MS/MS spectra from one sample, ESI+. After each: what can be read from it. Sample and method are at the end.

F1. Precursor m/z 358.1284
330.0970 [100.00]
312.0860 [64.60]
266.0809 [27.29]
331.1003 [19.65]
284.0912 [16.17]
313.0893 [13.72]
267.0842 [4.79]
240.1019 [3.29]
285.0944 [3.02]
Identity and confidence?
Ion C19H20NO6+, likely [M+H]+ of C19H19NO6; structure open. (p = 0.88). It comes off at 3.7 min.
Fragment ions: 330.0970 C17H16NO6+ loss of C2H4; 312.0860 C17H14NO5+ loss of C2H6O; 284.0912 C16H14NO4+ loss of C3H6O2; 266.0809 C16H12NO3+ loss of C3H8O3
Structure candidates for C19H19NO6 [M+H]+, most likely first: CCOC(=O)c1cn2c(cc1=O)-c1cc3c(cc1CC2)OCC(O)CO3 0.10; not listed 0.90

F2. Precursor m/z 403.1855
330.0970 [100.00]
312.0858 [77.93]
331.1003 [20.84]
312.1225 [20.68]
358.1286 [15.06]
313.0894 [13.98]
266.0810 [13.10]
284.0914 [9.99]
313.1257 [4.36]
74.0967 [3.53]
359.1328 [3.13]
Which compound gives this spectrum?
Mass differences fit C2H7N to 358.1286, C3H9NO2 to 312.1225. It comes off at 3.7 min.

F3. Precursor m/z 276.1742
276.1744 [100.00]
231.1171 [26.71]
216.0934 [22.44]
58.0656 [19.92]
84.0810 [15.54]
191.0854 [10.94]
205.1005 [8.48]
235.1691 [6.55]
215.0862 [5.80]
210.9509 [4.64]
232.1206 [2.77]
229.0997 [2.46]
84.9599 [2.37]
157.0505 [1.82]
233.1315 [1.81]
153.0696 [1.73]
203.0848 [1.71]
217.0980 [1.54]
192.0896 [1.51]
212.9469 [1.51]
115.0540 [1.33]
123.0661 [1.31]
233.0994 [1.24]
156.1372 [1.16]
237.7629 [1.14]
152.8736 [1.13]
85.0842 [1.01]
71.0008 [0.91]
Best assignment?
[M+H]+ of C20H21N, probably cyclobenzaprine, CN(C)CCC=C1c2ccccc2C=Cc2ccccc21. Likely class: Dibenzocycloheptenes. (p = 0.74). It comes off at 3.7 min.
Fragment ions: 276.1744 C20H22N+ precursor; 233.1315 C18H17+ loss of C2H5N; 231.1171 C18H15+ loss of C2H7N; 205.1005 C16H13+ loss of C4H9N; 203.0848 C16H11+ loss of C4H11N; 191.0854 C15H11+ loss of C5H11N; 153.0696 C12H9+; 115.0540 C9H7+; 84.0810 C5H10N+; 58.0656 C3H8N+ dimethyliminium
Structure candidates for C20H21N [M+H]+, most likely first: cyclobenzaprine, CN(C)CCC=C1c2ccccc2C=Cc2ccccc21 0.74; not listed 0.26

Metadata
MS platform: Q Exactive
Study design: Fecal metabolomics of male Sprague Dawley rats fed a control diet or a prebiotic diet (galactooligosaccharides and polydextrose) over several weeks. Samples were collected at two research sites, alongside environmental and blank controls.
Run type: standard
Material: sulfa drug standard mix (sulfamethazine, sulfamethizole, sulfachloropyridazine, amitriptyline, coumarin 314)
Title: ONR RatStudy
Accession: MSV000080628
